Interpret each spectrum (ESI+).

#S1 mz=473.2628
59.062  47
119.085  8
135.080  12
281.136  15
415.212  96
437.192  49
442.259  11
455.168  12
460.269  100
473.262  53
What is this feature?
Best ion formula, uncertain: C22H43NaO7P+. Another ion of the same compound would help confirm this. Some main peaks are unassigned, so the spectrum may be mixed. Eluted at 1.0 min.

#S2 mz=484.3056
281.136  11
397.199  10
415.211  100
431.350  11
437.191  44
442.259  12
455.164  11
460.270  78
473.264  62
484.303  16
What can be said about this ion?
Precursor loses C3H6 to 442.259. No confident formula. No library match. Eluted at 1.0 min.

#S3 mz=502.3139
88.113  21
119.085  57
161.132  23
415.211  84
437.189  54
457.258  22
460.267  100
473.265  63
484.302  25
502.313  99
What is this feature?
Best ion formula, uncertain: C29H44NO6+. Eluted at 1.0 min.
Annotated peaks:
  119.085: C9H11+
  161.132: C12H17+
  415.211: C24H31O6+ (C5H13N lost)
  457.258: C27H37O6+ (C2H7N lost)
  460.267: C26H38NO6+ (C3H6 lost)
  484.302: C29H42NO5+ (H2O lost)
  502.313: C29H44NO6+ (precursor)

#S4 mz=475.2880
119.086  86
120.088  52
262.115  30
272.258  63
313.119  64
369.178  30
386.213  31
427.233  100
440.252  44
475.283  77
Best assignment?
Precursor loses H2O + NH3 to 440.252. By mass alone: 119.086 C9H11+. No confident formula. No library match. Eluted at 1.0 min.

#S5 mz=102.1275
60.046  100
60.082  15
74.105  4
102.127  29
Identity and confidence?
Ion formula C6H16N+; adduct and structure open. Some main peaks are unassigned, so the spectrum may be mixed. Eluted at 1.0 min.

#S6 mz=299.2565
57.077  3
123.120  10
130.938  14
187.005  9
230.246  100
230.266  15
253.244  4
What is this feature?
Best ion formula, uncertain: C18H35O3+. A better scan would help confirm this. Some main peaks are unassigned, so the spectrum may be mixed. Eluted at 1.1 min.

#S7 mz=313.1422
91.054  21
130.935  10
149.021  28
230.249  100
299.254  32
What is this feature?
Ion formula C19H21O4+; adduct and structure open. A better scan would help confirm this. Some main peaks are unassigned, so the spectrum may be mixed. Eluted at 1.1 min.

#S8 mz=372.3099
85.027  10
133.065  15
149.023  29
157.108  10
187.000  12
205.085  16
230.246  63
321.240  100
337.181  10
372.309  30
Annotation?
Best ion formula, uncertain: C21H42NO4+. Eluted at 1.1 min.

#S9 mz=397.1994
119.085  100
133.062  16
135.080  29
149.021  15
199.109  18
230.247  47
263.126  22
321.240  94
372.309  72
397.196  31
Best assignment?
Ion formula C24H29O5+; adduct and structure open. A better scan would help confirm this. Some main peaks are unassigned, so the spectrum may be mixed. Eluted at 1.1 min.

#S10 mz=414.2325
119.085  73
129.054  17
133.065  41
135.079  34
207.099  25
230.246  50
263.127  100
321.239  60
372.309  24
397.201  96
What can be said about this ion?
By mass alone: 119.085 C9H11+. No confident formula. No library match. Eluted at 1.1 min.

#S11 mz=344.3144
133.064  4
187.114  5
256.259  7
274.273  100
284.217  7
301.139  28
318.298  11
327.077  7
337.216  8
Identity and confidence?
Best ion formula, uncertain: C20H42NO3+. Eluted at 1.1 min.
Annotated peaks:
  274.273: C16H36NO2+ (C4H6O lost)
  318.298: C18H40NO3+ (C2H2 lost)

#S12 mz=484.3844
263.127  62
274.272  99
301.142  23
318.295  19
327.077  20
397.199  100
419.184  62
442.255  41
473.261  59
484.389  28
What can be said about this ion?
Best ion formula, uncertain: C24H54NO8+. A better scan would help confirm this. Some main peaks are unassigned, so the spectrum may be mixed. Eluted at 1.2 min.

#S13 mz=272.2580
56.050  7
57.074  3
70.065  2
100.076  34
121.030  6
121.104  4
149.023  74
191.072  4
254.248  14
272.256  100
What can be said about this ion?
Best ion formula, uncertain: C16H34NO2+. Eluted at 1.2 min.

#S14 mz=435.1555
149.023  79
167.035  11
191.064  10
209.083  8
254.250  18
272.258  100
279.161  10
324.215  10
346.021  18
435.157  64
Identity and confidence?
Best ion formula, uncertain: C22H28O7P+. May be an in-source fragment. Eluted at 1.2 min.

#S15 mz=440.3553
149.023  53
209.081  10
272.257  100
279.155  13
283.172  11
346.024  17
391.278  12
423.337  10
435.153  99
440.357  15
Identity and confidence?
Best ion formula, uncertain: C22H50NO7+. A better scan would help confirm this. Eluted at 1.2 min.

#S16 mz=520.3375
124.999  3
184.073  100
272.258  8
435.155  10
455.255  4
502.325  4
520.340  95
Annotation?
Tentatively the lipid LPC 18:2 (C26H50NO7P, [M+H]+). Eluted at 1.2 min.
Annotated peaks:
  184.073: C5H15NO4P+
  272.258: C16H34NO2+
  520.340: C26H51NO7P+ (precursor)

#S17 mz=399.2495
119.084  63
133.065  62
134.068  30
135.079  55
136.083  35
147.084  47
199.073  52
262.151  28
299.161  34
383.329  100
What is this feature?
Best ion formula, uncertain: C18H40O7P+. Eluted at 1.2 min.

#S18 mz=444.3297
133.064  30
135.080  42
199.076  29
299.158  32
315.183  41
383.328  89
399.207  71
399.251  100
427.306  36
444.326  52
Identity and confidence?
By mass alone: 135.080 C9H11O+. No confident formula. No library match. Eluted at 1.2 min.

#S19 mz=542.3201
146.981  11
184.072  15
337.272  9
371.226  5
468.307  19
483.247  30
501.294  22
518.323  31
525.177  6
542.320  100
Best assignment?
Likely formula C26H50NO7P ([M+Na]+, ion C26H50NNaO7P+). Likely class: Glycerophospholipids. Eluted at 1.2 min.
Annotated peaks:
  146.981: C2H5NaO4P+
  468.307: C22H47NO7P+ (C4H3Na lost)
  483.247: C23H41NaO7P+ (C3H9N lost)
  542.320: C26H50NNaO7P+ (precursor)

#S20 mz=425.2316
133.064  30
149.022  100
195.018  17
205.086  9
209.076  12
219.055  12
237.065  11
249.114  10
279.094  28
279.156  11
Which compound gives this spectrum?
Best ion formula, uncertain: C26H33O5+. Eluted at 1.3 min.
Annotated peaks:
  133.064: C9H9O+
  149.022: C8H5O3+
  205.086: C12H13O3+

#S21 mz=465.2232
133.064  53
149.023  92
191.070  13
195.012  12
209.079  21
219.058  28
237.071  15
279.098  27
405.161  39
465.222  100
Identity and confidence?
Best ion formula, uncertain: C26H34NaO6+. A better scan would help confirm this. Eluted at 1.3 min.
Annotated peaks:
  133.064: C9H9O+
  149.023: C8H5O3+
  191.070: C11H11O3+
  209.079: C9H14NaO4+
  279.098: C16H16NaO3+
  465.222: C26H34NaO6+ (precursor)

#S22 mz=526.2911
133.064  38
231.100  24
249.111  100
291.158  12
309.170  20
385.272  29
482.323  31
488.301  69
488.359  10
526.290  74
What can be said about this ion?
Precursor loses C2H8NO4P to 385.272. No confident formula. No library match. Eluted at 1.3 min.

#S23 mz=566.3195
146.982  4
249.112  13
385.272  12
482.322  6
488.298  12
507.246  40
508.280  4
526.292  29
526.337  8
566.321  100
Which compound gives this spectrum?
Likely formula C28H50NO7P ([M+Na]+, ion C28H50NNaO7P+). Eluted at 1.3 min.
Annotated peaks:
  146.982: C2H5NaO4P+
  249.112: C14H17O4+
  507.246: C25H41NaO7P+ (C3H9N lost)
  566.321: C28H50NNaO7P+ (precursor)

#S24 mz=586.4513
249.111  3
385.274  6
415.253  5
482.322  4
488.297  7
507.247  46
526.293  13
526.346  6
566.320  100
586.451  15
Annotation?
Best ion formula, uncertain: C29H64NO10+. A better scan would help confirm this. Some main peaks are unassigned, so the spectrum may be mixed. Eluted at 1.3 min.

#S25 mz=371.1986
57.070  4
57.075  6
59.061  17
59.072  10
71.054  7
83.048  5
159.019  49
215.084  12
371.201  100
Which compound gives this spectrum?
By mass alone: 59.061 C2H7N2+, 57.070 C4H9+. Formula candidates: C18H31N2O4S+ (81% of fragment height). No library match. Eluted at 1.3 min.

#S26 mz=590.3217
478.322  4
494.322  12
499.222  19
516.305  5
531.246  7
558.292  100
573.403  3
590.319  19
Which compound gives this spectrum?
Best ion formula, uncertain: C30H50NNaO7P+. Another ion of the same compound would help confirm this. Eluted at 1.3 min.
Annotated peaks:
  531.246: C27H41NaO7P+ (C3H9N lost)
  558.292: C29H46NNaO6P+ (CH4O lost)
  590.319: C30H50NNaO7P+ (precursor)

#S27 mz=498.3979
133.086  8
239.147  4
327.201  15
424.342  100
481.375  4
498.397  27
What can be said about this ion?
Ion formula C25H56NO8+; adduct and structure open. A better scan would help confirm this. Eluted at 1.4 min.

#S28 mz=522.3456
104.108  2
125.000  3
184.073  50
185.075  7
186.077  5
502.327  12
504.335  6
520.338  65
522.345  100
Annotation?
Best ion formula, uncertain: C26H51NO7P+. The selected precursor is its M+2 isotope peak. Eluted at 1.4 min.

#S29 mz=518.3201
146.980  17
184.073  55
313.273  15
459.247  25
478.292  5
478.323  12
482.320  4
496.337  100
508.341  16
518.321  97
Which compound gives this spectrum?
Ion formula C24H50NNaO7P+; adduct and structure open. Likely class: Glycerophospholipids. Eluted at 1.5 min.
Annotated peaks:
  146.980: C2H5NaO4P+
  313.273: C19H37O3+
  459.247: C21H41NaO7P+ (C3H9N lost)
  482.320: C23H49NO7P+ (CHNa lost)
  518.321: C24H50NNaO7P+ (precursor)

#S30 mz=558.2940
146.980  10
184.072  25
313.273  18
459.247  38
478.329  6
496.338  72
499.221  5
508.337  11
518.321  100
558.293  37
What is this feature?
Tentatively the lipid LPC 18:2 (C26H50NO7P, [M+K]+). Another ion of the same compound would help confirm this. Eluted at 1.5 min.
Annotated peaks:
  313.273: C19H37O3+
  478.329: C26H49KNO4+ (HPO3 lost)
  499.221: C23H41KO7P+ (C3H9N lost)
  518.321: C26H49NO7P+ (HK lost)
  558.293: C26H50KNO7P+ (precursor)

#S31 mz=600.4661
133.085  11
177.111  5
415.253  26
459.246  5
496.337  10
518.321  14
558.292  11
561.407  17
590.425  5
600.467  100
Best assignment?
[M+NH4]+ of C30H62O10; a weak lead is Polidocanol, CCCCCCCCCCCCOCCOCCOCCOCCOCCOCCOCCOCCOCCO or something close to it. Eluted at 1.5 min.

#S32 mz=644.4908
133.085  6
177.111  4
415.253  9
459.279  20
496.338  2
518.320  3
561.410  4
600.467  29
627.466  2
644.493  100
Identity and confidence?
Likely formula C32H66O11 ([M+NH4]+, ion C32H70NO11+). Eluted at 1.5 min.
Structure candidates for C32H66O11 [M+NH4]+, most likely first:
  0.49 CCCCCCCCCCCCOCCOCCOCCOCCOCCOCCOCCOCCOCCOCCO
  0.51 something else
Annotated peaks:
  133.085: C6H13O3+
  177.111: C8H17O4+
  415.253: C18H39O10+
  459.279: C20H43O11+
  627.466: C32H67O11+ (NH3 lost)
  644.493: C32H70NO11+ (precursor)

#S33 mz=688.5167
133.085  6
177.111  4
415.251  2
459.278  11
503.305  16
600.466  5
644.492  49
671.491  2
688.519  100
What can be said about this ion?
Best ion formula, uncertain: C34H74NO12+. A better scan would help confirm this. Eluted at 1.5 min.

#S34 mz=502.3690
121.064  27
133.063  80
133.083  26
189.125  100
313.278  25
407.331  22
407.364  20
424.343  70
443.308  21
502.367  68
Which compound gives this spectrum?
No confident formula. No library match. Eluted at 1.5 min.

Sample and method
Species: Homo sapiens
Run details: material: plasma
Project: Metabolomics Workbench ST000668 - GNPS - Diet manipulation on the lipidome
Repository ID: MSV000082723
